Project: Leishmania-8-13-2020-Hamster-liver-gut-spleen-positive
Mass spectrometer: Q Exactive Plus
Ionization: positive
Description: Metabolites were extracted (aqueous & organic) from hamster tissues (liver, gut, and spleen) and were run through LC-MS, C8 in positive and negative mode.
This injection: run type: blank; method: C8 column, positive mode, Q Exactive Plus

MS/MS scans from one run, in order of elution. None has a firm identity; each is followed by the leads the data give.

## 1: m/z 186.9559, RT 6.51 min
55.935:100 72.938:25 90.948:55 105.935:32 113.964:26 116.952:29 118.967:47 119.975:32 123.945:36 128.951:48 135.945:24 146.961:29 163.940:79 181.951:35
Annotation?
Likely inorganic or metal-containing ion. (p = 0.80)

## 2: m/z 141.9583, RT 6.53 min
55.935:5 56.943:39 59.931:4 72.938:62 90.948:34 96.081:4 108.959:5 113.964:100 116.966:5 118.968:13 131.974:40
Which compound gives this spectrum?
Likely inorganic or metal-containing ion. (p = 0.80)

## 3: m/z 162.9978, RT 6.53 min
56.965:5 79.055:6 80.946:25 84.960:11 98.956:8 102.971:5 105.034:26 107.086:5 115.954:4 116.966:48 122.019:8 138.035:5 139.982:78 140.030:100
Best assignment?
Likely inorganic or metal-containing ion. A better scan would help confirm this. (p = 0.78)

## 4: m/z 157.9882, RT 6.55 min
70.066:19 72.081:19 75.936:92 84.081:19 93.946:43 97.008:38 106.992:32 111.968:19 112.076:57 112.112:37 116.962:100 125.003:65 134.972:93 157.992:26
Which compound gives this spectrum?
Unknown.

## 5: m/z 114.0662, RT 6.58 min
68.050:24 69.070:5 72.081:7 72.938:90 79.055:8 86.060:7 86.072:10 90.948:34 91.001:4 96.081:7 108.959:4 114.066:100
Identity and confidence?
Tentative composition C4H8N3O+.

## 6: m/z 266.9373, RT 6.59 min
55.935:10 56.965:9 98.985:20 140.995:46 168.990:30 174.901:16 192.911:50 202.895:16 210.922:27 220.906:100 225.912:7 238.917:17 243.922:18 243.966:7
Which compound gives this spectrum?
Likely inorganic or metal-containing ion. (p = 0.80)

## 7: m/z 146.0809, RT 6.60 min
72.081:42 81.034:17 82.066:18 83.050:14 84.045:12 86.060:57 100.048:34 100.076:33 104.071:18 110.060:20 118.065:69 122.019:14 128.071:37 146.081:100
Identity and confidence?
Tentative composition C6H12NO3+. (p = 0.75).
Fragment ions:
- m/z 72.081 C4H10N+
- m/z 81.034 C5H5O+
- m/z 82.066 C5H8N+
- m/z 83.050 C5H7O+
- m/z 84.045 C4H6NO+
- m/z 86.060 C4H8NO+
- m/z 100.076 C5H10NO+
- m/z 104.071 C4H10NO2+
- m/z 110.060 C6H8NO+
- m/z 128.071 C6H10NO2+
- m/z 146.081 precursor

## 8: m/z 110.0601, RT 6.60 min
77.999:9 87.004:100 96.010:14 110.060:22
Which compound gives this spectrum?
Tentative composition C6H8NO+. Some main peaks are unassigned, so the spectrum may be mixed.

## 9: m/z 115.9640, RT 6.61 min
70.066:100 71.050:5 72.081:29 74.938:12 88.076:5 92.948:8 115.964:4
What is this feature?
Reads as nickel adduct ion (NiC2H4NO+). A better scan would help confirm this. (p = 0.81)

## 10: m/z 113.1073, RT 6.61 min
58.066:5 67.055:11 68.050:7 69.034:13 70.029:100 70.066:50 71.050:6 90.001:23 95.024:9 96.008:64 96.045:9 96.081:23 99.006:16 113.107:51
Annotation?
Tentative composition C6H13N2+. The call may need more than this one scan.

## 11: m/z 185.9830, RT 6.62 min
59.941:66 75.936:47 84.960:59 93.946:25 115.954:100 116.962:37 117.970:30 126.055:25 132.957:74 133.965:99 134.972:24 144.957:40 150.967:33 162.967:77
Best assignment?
Likely inorganic or metal-containing ion. (p = 0.80)

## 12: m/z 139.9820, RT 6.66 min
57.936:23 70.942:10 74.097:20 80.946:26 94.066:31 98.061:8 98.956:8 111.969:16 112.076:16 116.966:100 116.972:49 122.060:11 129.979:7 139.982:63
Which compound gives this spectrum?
Likely inorganic or metal-containing ion. (p = 0.80)

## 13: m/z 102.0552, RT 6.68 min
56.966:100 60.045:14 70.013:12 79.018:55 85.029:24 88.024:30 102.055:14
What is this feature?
Tentative composition C4H8NO2+. Some main peaks are unassigned, so the spectrum may be mixed.

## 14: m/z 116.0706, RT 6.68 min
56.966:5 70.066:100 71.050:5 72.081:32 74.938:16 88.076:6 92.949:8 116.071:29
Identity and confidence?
[M+H]+ of C5H9NO2, probably Proline, O=C(O)C1CCCN1. Class: Carboxylic acids and derivatives. (p = 0.77).
Fragment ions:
- m/z 70.066 C4H8N+ pyrrolinium (proline/pyrrolidine immonium)
- m/z 71.050 C4H7O+
- m/z 72.081 C4H10N+
- m/z 88.076 C4H10NO+
- m/z 116.071 precursor
Candidates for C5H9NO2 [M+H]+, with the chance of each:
- 77% Proline, O=C(O)C1CCCN1
- 3% 2-(prop-1-enylamino)acetic acid, CC=CNCC(=O)O
- 20% something else

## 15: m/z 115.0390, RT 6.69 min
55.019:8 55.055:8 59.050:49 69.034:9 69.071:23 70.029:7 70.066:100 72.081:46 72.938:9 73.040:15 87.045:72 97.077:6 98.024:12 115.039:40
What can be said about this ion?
Precursor loses CO to 87.045. Fragments with one fitting formula: 87.045 C4H7O2+, 73.040 C2H5N2O+, 70.029 C3H4NO+, 69.034 C4H5O+, 59.050 C3H7O+, 55.055 C4H7+, 55.019 C3H3O+.

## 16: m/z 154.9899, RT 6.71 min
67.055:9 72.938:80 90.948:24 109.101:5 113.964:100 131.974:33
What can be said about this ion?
Likely inorganic or metal-containing ion. (p = 0.80)

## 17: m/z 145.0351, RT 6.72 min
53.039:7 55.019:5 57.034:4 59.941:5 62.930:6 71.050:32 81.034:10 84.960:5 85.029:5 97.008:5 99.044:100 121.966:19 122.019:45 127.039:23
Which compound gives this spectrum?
No confident match or formula.

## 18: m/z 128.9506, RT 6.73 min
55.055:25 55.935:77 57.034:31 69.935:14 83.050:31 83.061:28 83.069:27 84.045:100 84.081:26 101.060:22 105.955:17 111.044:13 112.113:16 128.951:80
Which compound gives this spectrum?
Not annotated.

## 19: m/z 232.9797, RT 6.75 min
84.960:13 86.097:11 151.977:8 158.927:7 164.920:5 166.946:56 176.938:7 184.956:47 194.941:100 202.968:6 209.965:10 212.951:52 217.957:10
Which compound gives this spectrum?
Likely inorganic or metal-containing ion. (p = 0.80)

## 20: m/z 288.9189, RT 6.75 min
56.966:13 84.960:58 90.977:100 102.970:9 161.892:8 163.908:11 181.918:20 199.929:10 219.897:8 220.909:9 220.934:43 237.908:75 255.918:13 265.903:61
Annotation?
Likely inorganic or metal-containing ion. (p = 0.80)

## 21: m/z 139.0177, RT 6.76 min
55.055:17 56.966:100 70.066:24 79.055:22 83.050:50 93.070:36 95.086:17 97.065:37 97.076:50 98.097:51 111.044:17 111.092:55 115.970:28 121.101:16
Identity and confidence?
Fragments with one fitting formula: 55.055 C4H7+.

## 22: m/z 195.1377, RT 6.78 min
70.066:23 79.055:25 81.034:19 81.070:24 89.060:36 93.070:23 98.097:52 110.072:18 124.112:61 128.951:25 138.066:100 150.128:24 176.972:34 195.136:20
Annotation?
Fragments with one fitting formula: 150.128 C10H16N+, 138.066 C6H8N3O+, 124.112 C8H14N+, 93.070 C7H9+, 89.060 C4H9O2+, 81.070 C6H9+, 81.034 C5H5O+, 79.055 C6H7+. Possible markers: 89.060 (polyethylene glycol unit).

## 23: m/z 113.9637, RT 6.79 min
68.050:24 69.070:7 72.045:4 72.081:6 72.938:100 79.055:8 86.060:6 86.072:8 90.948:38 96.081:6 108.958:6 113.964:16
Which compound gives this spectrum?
Reads as iron adduct ion (FeC2H4NO+). (p = 0.97)

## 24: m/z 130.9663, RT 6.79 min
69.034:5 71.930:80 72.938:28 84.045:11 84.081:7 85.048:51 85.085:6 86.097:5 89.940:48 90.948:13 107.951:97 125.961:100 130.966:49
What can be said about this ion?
Likely inorganic or metal-containing ion. (p = 0.80)

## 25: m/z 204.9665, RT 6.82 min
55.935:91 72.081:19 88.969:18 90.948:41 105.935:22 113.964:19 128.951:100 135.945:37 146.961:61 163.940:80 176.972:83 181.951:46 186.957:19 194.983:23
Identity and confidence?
Likely inorganic or metal-containing ion. (p = 0.80)

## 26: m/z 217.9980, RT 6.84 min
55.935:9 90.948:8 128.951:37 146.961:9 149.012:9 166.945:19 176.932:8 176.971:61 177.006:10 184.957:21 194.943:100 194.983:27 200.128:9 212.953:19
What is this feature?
Likely inorganic or metal-containing ion. (p = 0.80)

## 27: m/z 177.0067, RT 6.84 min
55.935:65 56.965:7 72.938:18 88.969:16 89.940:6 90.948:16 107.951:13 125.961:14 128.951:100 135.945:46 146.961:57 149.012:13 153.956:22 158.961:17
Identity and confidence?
Likely inorganic or metal-containing ion. (p = 0.80)

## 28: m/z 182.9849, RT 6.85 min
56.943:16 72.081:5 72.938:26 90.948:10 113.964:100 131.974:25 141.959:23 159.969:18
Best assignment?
Likely inorganic or metal-containing ion. (p = 0.80)

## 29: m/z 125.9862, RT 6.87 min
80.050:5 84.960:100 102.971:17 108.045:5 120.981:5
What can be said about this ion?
Reads as calcium adduct ion (CaC3H4NO2+). (p = 0.65)
